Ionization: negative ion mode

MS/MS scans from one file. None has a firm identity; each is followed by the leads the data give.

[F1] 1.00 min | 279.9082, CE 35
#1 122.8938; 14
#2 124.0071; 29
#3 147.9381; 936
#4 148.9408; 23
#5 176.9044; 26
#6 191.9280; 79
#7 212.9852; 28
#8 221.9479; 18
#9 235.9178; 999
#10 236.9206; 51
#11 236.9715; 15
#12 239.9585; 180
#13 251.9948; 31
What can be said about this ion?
Likely inorganic or metal-containing ion.

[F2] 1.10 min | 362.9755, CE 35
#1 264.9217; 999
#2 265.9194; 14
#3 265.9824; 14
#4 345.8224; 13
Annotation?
Likely inorganic or metal-containing ion.

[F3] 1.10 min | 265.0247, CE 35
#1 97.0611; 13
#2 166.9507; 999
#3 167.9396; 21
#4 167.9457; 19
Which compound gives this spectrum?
Likely inorganic or metal-containing ion.
